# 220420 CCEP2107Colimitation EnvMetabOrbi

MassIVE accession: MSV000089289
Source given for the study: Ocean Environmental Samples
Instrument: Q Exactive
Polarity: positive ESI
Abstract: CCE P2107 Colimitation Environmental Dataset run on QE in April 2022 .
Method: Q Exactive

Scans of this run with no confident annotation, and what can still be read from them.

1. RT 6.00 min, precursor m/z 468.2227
(433.1892 : 100)
(415.1725 : 72)
(387.1811 : 56) (C22H27O6+)
(451.2034 : 52)
(369.1697 : 47) (C22H25O5+)
(373.1662 : 34)
(210.1498 : 33) (C12H20NO2+)
(405.1970 : 32)
(397.1603 : 32)
(98.0966 : 31)
(327.1595 : 31) (C20H23O4+)
(81.0337 : 29) (C5H5O+)
(109.0650 : 29) (C7H9O+)
(341.1754 : 28) (C21H25O4+)
(355.1539 : 27) (C21H23O5+)
(387.1411 : 26)
(281.1539 : 25)
(141.0548 : 25) (C7H9O3+)
Call: Composition C23H34NO9+; not identified further. Estimated probability 0.99.

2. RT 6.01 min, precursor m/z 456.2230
(421.1913 : 100)
(234.8565 : 99)
(403.1755 : 99) (C22H27O7+)
(375.1806 : 58) (C21H27O6+)
(357.1697 : 57) (C21H25O5+)
(361.1652 : 50) (C20H25O6+)
(421.1448 : 45)
(343.1539 : 44) (C20H23O5+)
(375.1427 : 39)
(385.1618 : 38)
(389.1628 : 35)
(393.1481 : 35)
(297.1489 : 33) (C19H21O3+)
(315.1590 : 32) (C19H23O4+)
(153.9408 : 32)
(301.1441 : 32)
(439.2087 : 32)
(393.1995 : 31)
Call: Composition C22H34NO9+; not identified further. Estimated probability 0.97.

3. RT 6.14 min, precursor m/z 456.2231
(421.1906 : 100)
(403.1748 : 92) (C22H27O7+)
(375.1801 : 66) (C21H27O6+)
(357.1697 : 51) (C21H25O5+)
(385.1623 : 47)
(389.1617 : 46)
(439.2076 : 44)
(343.1540 : 43) (C20H23O5+)
(421.1448 : 41)
(361.1649 : 40) (C20H25O6+)
(407.1769 : 39)
(301.1438 : 36)
(393.1977 : 36)
(297.1489 : 34) (C19H21O3+)
(329.1385 : 34) (C19H21O5+)
(95.0492 : 34) (C6H7O+)
(315.1593 : 33) (C19H23O4+)
(375.1428 : 33)
Call: C22H34NO9+; most likely C22H30O9 as [M+NH4]+. No structure assigned. Estimated probability 0.98.

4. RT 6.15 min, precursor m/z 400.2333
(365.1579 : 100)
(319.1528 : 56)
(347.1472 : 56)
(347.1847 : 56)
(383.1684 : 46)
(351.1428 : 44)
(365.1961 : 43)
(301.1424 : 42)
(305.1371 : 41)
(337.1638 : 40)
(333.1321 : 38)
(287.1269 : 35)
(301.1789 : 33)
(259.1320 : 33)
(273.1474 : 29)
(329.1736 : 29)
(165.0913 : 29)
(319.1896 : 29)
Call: C20H34NO7+; most likely C20H30O7 as [M+NH4]+. No structure assigned.

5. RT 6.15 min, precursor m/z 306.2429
(306.2431 : 100) (C19H32NO2+ (precursor))
(165.0912 : 17) (C10H13O2+)
(239.0918 : 16)
(288.1616 : 16)
(225.0756 : 15)
(95.0856 : 14) (C7H11+)
(107.0857 : 12) (C8H11+)
(163.1480 : 12) (C12H19+)
(179.0705 : 12)
(211.0953 : 11)
(221.1175 : 11)
(257.1390 : 11)
(81.0701 : 11) (C6H9+)
(239.1282 : 11)
(109.1012 : 10) (C8H13+)
(119.0858 : 10) (C9H11+)
(289.1431 : 10)
(288.1250 : 9)
Call: Ion formula probably C19H32NO2+. Estimated probability 0.87.
Ranked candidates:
  Dehydroepiandrosterone, CC12CCC3C(CC=C4CC(O)CCC43C)C1CCC2=O as [M+NH4]+ 24%
  CC12CCC3C(CCC4=CC(O)CCC43C)C1CCC2=O as [M+NH4]+ 5%
  17beta-Nitro-5alpha-androstane, CC12CCCCC1CCC1C2CCC2(C)C1CCC2[N+](=O)[O-] as [M+H]+ 4%
  other 67%

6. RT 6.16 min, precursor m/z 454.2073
(419.1653 : 100)
(373.1645 : 69) (C21H25O6+)
(437.1800 : 60) (C22H29O9+)
(401.1581 : 57)
(401.1970 : 56)
(359.1490 : 45) (C20H23O6+)
(391.1747 : 42) (C21H27O7+)
(313.1437 : 39) (C19H21O4+)
(355.1534 : 38) (C21H23O5+)
(419.2114 : 38)
(355.1911 : 37)
(383.1882 : 36)
(341.1385 : 34) (C20H21O5+)
(327.1593 : 33) (C20H23O4+)
(387.1420 : 33)
(377.1589 : 33) (C20H25O7+)
(373.2027 : 30)
(345.1699 : 28) (C20H25O5+)
Call: C22H32NO9+; most likely C22H28O9 as [M+NH4]+. No structure assigned. Estimated probability 0.97.

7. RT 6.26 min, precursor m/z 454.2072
(419.1634 : 100)
(373.1645 : 73) (C21H25O6+)
(419.2101 : 56)
(401.1580 : 53)
(401.1973 : 52)
(437.1785 : 51)
(391.1750 : 47) (C21H27O7+)
(359.1489 : 44) (C20H23O6+)
(355.1910 : 37)
(405.1536 : 37)
(355.1534 : 37) (C21H23O5+)
(383.1868 : 37)
(327.1595 : 36) (C20H23O4+)
(373.2025 : 35)
(99.0443 : 33) (C5H7O2+)
(377.1591 : 32) (C20H25O7+)
(313.1437 : 31) (C19H21O4+)
(341.1384 : 30) (C20H21O5+)
Call: C22H32NO9+; most likely C22H28O9 as [M+NH4]+. No structure assigned. Estimated probability 0.97.

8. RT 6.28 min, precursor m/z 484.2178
(449.1754 : 100)
(99.0442 : 75) (C5H7O2+)
(403.1718 : 68)
(431.1576 : 62)
(431.2184 : 58)
(333.1708 : 55) (C19H25O5+)
(121.0649 : 55) (C8H9O+)
(389.1594 : 47) (C21H25O7+)
(385.1609 : 43)
(467.1880 : 43)
(123.0805 : 42) (C8H11O+)
(109.0649 : 42) (C7H9O+)
(371.1466 : 40)
(417.1479 : 40)
(413.2009 : 39)
(135.0804 : 38)
(119.0856 : 37) (C9H11+)
(343.1544 : 36) (C20H23O5+)
Call: C23H34NO10+; most likely C23H30O10 as [M+NH4]+. No structure assigned. Estimated probability 0.95.

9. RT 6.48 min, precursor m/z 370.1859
(335.1479 : 100)
(353.1595 : 73) (C18H25O7+)
(335.1859 : 57)
(307.1538 : 50) (C17H23O5+)
(289.1435 : 49) (C17H21O4+)
(317.1748 : 48)
(317.1371 : 40)
(275.1270 : 35)
(321.1335 : 31) (C17H21O6+)
(229.1225 : 26) (C15H17O2+)
(303.1228 : 25) (C17H19O5+)
(289.1795 : 24)
(293.1385 : 23) (C16H21O5+)
(261.1487 : 23) (C16H21O3+)
(247.1335 : 23) (C15H19O3+)
(353.1965 : 22)
(257.1172 : 22) (C16H17O3+)
(271.1692 : 22)
Call: C18H28NO7+; most likely C18H24O7 as [M+NH4]+. No structure assigned. Estimated probability 0.99.

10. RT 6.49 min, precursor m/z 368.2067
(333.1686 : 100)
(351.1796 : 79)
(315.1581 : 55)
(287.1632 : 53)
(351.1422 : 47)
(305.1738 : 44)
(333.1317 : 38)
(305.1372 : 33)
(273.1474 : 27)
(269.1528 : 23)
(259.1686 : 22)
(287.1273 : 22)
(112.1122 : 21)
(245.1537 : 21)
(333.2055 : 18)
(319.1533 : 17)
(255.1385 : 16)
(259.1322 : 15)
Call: Composition C19H30NO6+; not identified further.

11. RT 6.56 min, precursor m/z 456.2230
(421.1874 : 100)
(403.1702 : 63)
(375.1801 : 56) (C21H27O6+)
(361.1649 : 44) (C20H25O6+)
(357.1696 : 42) (C21H25O5+)
(343.1537 : 42) (C20H23O5+)
(389.1584 : 41)
(403.2130 : 41)
(265.1042 : 39)
(407.1726 : 37)
(439.2043 : 37)
(109.0649 : 34) (C7H9O+)
(393.1953 : 33)
(379.1767 : 33)
(371.1489 : 33) (C21H23O6+)
(315.1591 : 31) (C19H23O4+)
(329.1381 : 30) (C19H21O5+)
(95.0493 : 30) (C6H7O+)
Call: C22H34NO9+; most likely C22H30O9 as [M+NH4]+. No structure assigned. Estimated probability 0.95.

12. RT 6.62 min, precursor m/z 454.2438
(419.1690 : 100)
(401.1985 : 82)
(419.2089 : 81)
(373.1640 : 61) (C21H25O6+)
(373.2018 : 57) (C22H29O5+)
(355.1909 : 57) (C22H27O4+)
(391.1725 : 49)
(437.1732 : 47)
(383.1855 : 42) (C23H27O5+)
(359.1487 : 41) (C20H23O6+)
(387.1392 : 38)
(327.1591 : 38) (C20H23O4+)
(405.1489 : 37)
(359.1861 : 36) (C21H27O5+)
(135.0803 : 36)
(341.1755 : 34) (C21H25O4+)
(341.1383 : 33) (C20H21O5+)
(401.1566 : 33)
Call: C23H36NO8+; most likely C23H32O8 as [M+NH4]+. No structure assigned. Estimated probability 0.97.

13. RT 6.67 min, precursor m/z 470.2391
(435.2105 : 100)
(417.1900 : 98) (C23H29O7+)
(389.2008 : 80)
(435.1607 : 77)
(99.0441 : 68) (C5H7O2+)
(403.1794 : 65)
(357.1699 : 64) (C21H25O5+)
(95.0492 : 63) (C6H7O+)
(109.0649 : 62) (C7H9O+)
(375.1404 : 61)
(371.1860 : 59) (C22H27O5+)
(421.1938 : 58)
(161.0962 : 57) (C11H13O+)
(375.1839 : 56)
(107.0856 : 55) (C8H11+)
(135.0804 : 54)
(151.0751 : 53) (C9H11O2+)
(93.0700 : 52) (C7H9+)
Call: Composition C23H36NO9+; not identified further. Estimated probability 1.00.

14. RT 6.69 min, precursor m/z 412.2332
(377.1588 : 100)
(395.1684 : 58)
(331.1538 : 57) (C19H23O5+)
(377.1975 : 51)
(359.1860 : 50) (C21H27O5+)
(349.1647 : 43) (C19H25O6+)
(359.1483 : 42)
(317.1384 : 42) (C18H21O5+)
(363.1436 : 41)
(331.1909 : 31) (C20H27O4+)
(345.1332 : 31)
(299.1281 : 31) (C18H19O4+)
(303.1591 : 29) (C18H23O4+)
(299.1644 : 27) (C19H23O3+)
(285.1488 : 26) (C18H21O3+)
(313.1799 : 25) (C20H25O3+)
(271.1327 : 25)
(335.1492 : 25) (C18H23O6+)
Call: C21H34NO7+; most likely C21H30O7 as [M+NH4]+. No structure assigned. Estimated probability 0.96.

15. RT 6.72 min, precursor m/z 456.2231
(421.1839 : 100)
(403.1705 : 74)
(389.1593 : 55) (C21H25O7+)
(407.1724 : 53)
(155.1067 : 51) (C9H15O2+)
(361.1648 : 50) (C20H25O6+)
(375.1802 : 48) (C21H27O6+)
(439.1980 : 45) (C22H31O9+)
(343.1539 : 41) (C20H23O5+)
(107.0856 : 39) (C8H11+)
(99.0441 : 39) (C5H7O2+)
(95.0494 : 37) (C6H7O+)
(357.1694 : 37) (C21H25O5+)
(109.0649 : 37) (C7H9O+)
(315.1591 : 34) (C19H23O4+)
(95.0855 : 32) (C7H11+)
(301.1434 : 32)
(89.0598 : 31) (C4H9O2+)
Call: C22H34NO9+; most likely C22H30O9 as [M+NH4]+. No structure assigned. Estimated probability 0.96.

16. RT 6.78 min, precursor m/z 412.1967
(377.1587 : 100)
(395.1698 : 75) (C20H27O8+)
(377.1972 : 64)
(331.1539 : 59) (C19H23O5+)
(349.1645 : 57) (C19H25O6+)
(359.1860 : 56)
(363.1437 : 51) (C19H23O7+)
(359.1479 : 49)
(317.1384 : 45) (C18H21O5+)
(331.1906 : 43)
(345.1327 : 36) (C19H21O6+)
(299.1279 : 35) (C18H19O4+)
(271.1328 : 33) (C17H19O3+)
(212.1434 : 32) (C15H18N+)
(345.1702 : 30)
(313.1801 : 30)
(303.1592 : 30) (C18H23O4+)
(285.1485 : 30) (C18H21O3+)
Call: Composition C20H30NO8+; not identified further. Estimated probability 1.00.

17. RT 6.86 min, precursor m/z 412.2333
(377.1591 : 100)
(395.1665 : 60)
(377.1975 : 55)
(359.1859 : 54) (C21H27O5+)
(331.1538 : 49) (C19H23O5+)
(349.1645 : 48) (C19H25O6+)
(317.1387 : 44) (C18H21O5+)
(363.1434 : 44)
(331.1909 : 42) (C20H27O4+)
(363.1816 : 39) (C20H27O6+)
(271.1333 : 34)
(359.1479 : 34)
(345.1331 : 31)
(299.1642 : 28) (C19H23O3+)
(299.1280 : 28) (C18H19O4+)
(345.1699 : 28) (C20H25O5+)
(285.1488 : 27) (C18H21O3+)
(317.1753 : 27) (C19H25O4+)
Call: C21H34NO7+; most likely C21H30O7 as [M+NH4]+. No structure assigned. Estimated probability 0.97.

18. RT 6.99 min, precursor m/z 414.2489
(379.1749 : 100)
(83.0494 : 94) (C5H7O+)
(361.1640 : 52)
(365.1599 : 52)
(347.1489 : 52)
(319.1542 : 51) (C18H23O5+)
(333.1697 : 46) (C19H25O5+)
(301.1436 : 45) (C18H21O4+)
(183.1016 : 41) (C10H15O3+)
(397.1873 : 39)
(165.0911 : 38) (C10H13O2+)
(361.2021 : 33) (C21H29O5+)
(95.0492 : 33) (C6H7O+)
(329.1384 : 32)
(351.1809 : 32) (C19H27O6+)
(95.0856 : 31) (C7H11+)
(109.0648 : 30) (C7H9O+)
(273.1486 : 29)
Call: C21H36NO7+; most likely C21H32O7 as [M+NH4]+. No structure assigned. Estimated probability 0.93.

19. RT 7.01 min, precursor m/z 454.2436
(419.2142 : 100)
(401.1976 : 80)
(373.2015 : 67) (C22H29O5+)
(419.1649 : 52)
(359.1486 : 47) (C20H23O6+)
(341.1750 : 45) (C21H25O4+)
(437.1709 : 45)
(355.1908 : 45) (C22H27O4+)
(387.1845 : 42)
(135.0804 : 42)
(107.0857 : 40) (C8H11+)
(109.0650 : 38) (C7H9O+)
(383.1855 : 38) (C23H27O5+)
(95.0493 : 37) (C6H7O+)
(359.1864 : 36) (C21H27O5+)
(121.1012 : 35)
(373.1628 : 34)
(133.1013 : 34)
Call: C23H36NO8+; most likely C23H32O8 as [M+NH4]+. No structure assigned. Estimated probability 0.96.

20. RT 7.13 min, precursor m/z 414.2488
(379.1747 : 100)
(365.1595 : 84)
(333.1697 : 68) (C19H25O5+)
(319.1542 : 63) (C18H23O5+)
(361.1638 : 61)
(347.1486 : 59)
(397.1871 : 59)
(301.1435 : 51) (C18H21O4+)
(361.2018 : 45) (C21H29O5+)
(351.1808 : 42) (C19H27O6+)
(259.1331 : 41)
(273.1483 : 41)
(315.1588 : 38) (C19H23O4+)
(241.1230 : 35)
(329.1382 : 34)
(109.0650 : 33) (C7H9O+)
(287.1279 : 33)
(379.2133 : 33)
Call: Composition C21H36NO7+; not identified further. A better scan would help confirm this. Estimated probability 0.98.

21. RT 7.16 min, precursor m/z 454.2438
(419.2125 : 100)
(401.1977 : 79)
(373.2032 : 70)
(419.1663 : 55)
(355.1906 : 52) (C22H27O4+)
(109.1014 : 51) (C8H13+)
(341.1751 : 50) (C21H25O4+)
(359.1863 : 46) (C21H27O5+)
(107.0857 : 42) (C8H11+)
(405.1460 : 41)
(95.0856 : 41) (C7H11+)
(391.1705 : 41)
(437.2308 : 40)
(145.1013 : 39)
(387.1852 : 39)
(93.0700 : 37) (C7H9+)
(119.0856 : 37) (C9H11+)
(437.1676 : 36)
Call: C23H36NO8+; most likely C23H32O8 as [M+NH4]+. No structure assigned. Estimated probability 0.96.

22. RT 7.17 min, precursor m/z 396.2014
(361.1636 : 100)
(379.1747 : 90) (C20H27O7+)
(333.1689 : 52)
(315.1586 : 50) (C19H23O4+)
(361.2018 : 47)
(343.1532 : 41)
(343.1906 : 37)
(347.1483 : 35) (C19H23O6+)
(301.1434 : 32) (C18H21O4+)
(269.1532 : 29) (C18H21O2+)
(255.1381 : 28) (C17H19O2+)
(319.1536 : 27) (C18H23O5+)
(283.1325 : 26) (C18H19O3+)
(329.1380 : 26) (C19H21O5+)
(287.1638 : 24) (C18H23O3+)
(273.1482 : 22) (C17H21O3+)
(315.1953 : 22)
(241.1230 : 21)
Call: C20H30NO7+; most likely C20H26O7 as [M+NH4]+. No structure assigned. Estimated probability 0.98.

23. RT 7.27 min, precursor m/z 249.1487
(249.1483 : 100) (C15H21O3+ (precursor))
(189.1275 : 66) (C13H17O+)
(231.1378 : 49) (C15H19O2+)
(231.1019 : 47)
(171.1169 : 32) (C13H15+)
(189.0908 : 30) (C12H13O2+)
(119.0857 : 29) (C9H11+)
(137.0599 : 28) (C8H9O2+)
(203.1431 : 26) (C14H19O+)
(161.0962 : 25) (C11H13O+)
(135.0805 : 25)
(203.1067 : 24) (C13H15O2+)
(145.1014 : 23)
(185.1326 : 22) (C14H17+)
(213.1276 : 20) (C15H17O+)
(107.0856 : 19) (C8H11+)
(175.1115 : 19) (C12H15O+)
(147.1167 : 19) (C11H15+)
Call: C15H21O3+; most likely C15H20O3 as [M+H]+. No structure assigned. Estimated probability 0.79.

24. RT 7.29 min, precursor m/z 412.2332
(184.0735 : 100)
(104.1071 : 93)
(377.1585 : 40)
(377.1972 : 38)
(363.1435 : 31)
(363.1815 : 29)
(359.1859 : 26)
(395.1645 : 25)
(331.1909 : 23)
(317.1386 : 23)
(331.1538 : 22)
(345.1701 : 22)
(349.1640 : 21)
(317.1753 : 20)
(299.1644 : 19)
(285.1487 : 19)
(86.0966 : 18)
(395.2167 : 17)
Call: Losses from the precursor: H2O + NH3 to 377.1972. Fragments with one fitting formula: 104.1071 C5H14NO+, 86.0966 C5H12N+. Often a marker: 104.1071 (choline); isomers are possible.

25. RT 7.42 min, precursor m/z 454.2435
(419.2112 : 100)
(401.1957 : 73) (C23H29O6+)
(387.1837 : 61)
(373.2012 : 58) (C22H29O5+)
(93.0700 : 55) (C7H9+)
(95.0493 : 55) (C6H7O+)
(341.1752 : 54) (C21H25O4+)
(359.1863 : 51) (C21H27O5+)
(123.0805 : 51) (C8H11O+)
(121.1013 : 50)
(405.1982 : 49)
(119.0856 : 48) (C9H11+)
(109.0649 : 48) (C7H9O+)
(107.0857 : 46) (C8H11+)
(405.1441 : 46)
(437.1694 : 44)
(355.1913 : 44) (C22H27O4+)
(99.0440 : 42) (C5H7O2+)
Call: C23H36NO8+; most likely C23H32O8 as [M+NH4]+. No structure assigned. Estimated probability 0.95.
